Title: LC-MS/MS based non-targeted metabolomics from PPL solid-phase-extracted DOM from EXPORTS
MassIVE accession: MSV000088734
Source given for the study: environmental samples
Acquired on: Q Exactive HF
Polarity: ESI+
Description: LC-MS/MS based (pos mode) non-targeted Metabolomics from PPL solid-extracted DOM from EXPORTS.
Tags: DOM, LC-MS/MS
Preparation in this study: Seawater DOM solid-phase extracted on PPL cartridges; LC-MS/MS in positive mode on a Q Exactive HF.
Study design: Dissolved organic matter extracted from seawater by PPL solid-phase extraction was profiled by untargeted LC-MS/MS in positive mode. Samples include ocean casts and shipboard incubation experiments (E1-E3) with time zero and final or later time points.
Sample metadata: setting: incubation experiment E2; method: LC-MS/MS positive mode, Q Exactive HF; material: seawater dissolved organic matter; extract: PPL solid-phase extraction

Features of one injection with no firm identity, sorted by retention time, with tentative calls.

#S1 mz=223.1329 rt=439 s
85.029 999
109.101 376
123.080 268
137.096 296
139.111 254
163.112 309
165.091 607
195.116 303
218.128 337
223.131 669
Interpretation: Tentative formulas, best first: C13H19O3+ 0.92. Assuming C13H19O3+: main product ions: 165.091 C10H13O2+, 163.112 C11H15O+, 139.111 C9H15O+, 137.096 C9H13O+, 123.080 C8H11O+, 109.101 C8H13+, 85.029 C4H5O2+. Neutral losses: C2H4O2 to 163.112.

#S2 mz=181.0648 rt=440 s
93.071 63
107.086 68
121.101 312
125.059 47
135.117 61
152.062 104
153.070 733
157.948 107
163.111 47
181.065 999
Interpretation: Ion formula probably C13H9O+. This scan alone may not settle the call.
Chance of each structure: Fluorenone, O=C1c2ccccc2-c2ccccc21 as [M+H]+: 16% | 4-phenylbenzoic-acid, O=C(O)c1ccc(-c2ccccc2)cc1 as [M+H-H2O]+: 3% | none of these: 81%
Fragment ions: 181.065 = C13H9O+ (precursor) | 153.070 = C12H9+ (loss of CO) | 152.062 = C12H8+•

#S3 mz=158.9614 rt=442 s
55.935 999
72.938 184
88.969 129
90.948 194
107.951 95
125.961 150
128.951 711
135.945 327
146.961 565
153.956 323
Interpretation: Reads as inorganic or metal-containing ion.

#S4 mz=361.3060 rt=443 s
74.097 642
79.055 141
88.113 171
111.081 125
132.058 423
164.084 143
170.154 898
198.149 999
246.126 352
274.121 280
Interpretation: Tentative formulas, best first: C19H41N2O4+ 0.41. By mass alone: 170.154 C10H20NO+, 111.081 C7H11O+, 88.113 C5H14N+, 79.055 C6H7+, 74.097 C4H12N+.

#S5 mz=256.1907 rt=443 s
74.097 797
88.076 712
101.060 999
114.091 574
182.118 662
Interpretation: Ion C14H26NO3+, likely [M+H]+ of C14H25NO3; structure open.
Fragment ions: 182.118 = C10H16NO2+ (loss of C4H10O) | 114.091 = C6H12NO+ (loss of C8H14O2) | 101.060 = C5H9O2+ (loss of C9H17NO) | 88.076 = C4H10NO+ (loss of C10H16O2) | 74.097 = C4H12N+ (loss of C10H14O3)

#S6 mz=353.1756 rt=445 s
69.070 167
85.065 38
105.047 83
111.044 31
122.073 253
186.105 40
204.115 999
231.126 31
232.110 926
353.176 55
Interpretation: Ion C16H31Cl2N2O2+, likely [M+H]+ of C16H30Cl2N2O2; structure open.
Chance of each structure for C16H30Cl2N2O2 [M+H]+: O=C(CCCCC(=O)NCCCCCCl)NCCCCCCl (in silico): 14% | none of these: 86%
Fragment ions: 353.176 = C16H31Cl2N2O2+ (precursor) | 232.110 = C11H19ClNO2+ (loss of C5H12ClN) | 204.115 = C10H19ClNO+ (loss of C6H12ClNO) | 122.073 = C5H13ClN+ | 105.047 = C5H10Cl+ | 69.070 = C5H9+

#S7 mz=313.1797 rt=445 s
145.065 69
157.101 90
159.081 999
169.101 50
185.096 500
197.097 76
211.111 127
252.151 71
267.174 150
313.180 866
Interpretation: Ion C20H25O3+, likely [M+H]+ of C20H24O3; structure open.
Chance of each structure: C=C(C)c1ccc2c(c1)C(=O)CC1C(C)(C(=O)O)CCCC21C as [M+H]+ (in silico): 9% | 15-Hydroxy-7-oxodehydroabietic acid, CC(C)(O)c1ccc2c(c1)C(=O)CC1C(C)(C(=O)O)CCCC21C as [M+H-H2O]+: 8% | none of these: 83%
Fragment ions: 313.180 = C20H25O3+ (precursor) | 267.174 = C19H23O+ (loss of CH2O2) | 197.097 = C14H13O+ (loss of C6H12O2) | 185.096 = C13H13O+ (loss of C7H12O2) | 169.101 = C13H13+ (loss of C7H12O3) | 159.081 = C11H11O+ (loss of C9H14O2) | 157.101 = C12H13+ (loss of C8H12O3) | 145.065 = C10H9O+ (loss of C10H16O2)

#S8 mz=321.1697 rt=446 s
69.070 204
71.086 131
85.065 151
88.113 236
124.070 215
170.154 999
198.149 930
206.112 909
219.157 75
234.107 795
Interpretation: By mass alone: 88.113 C5H14N+, 85.065 C5H9O+, 71.086 C5H11+, 69.070 C5H9+.
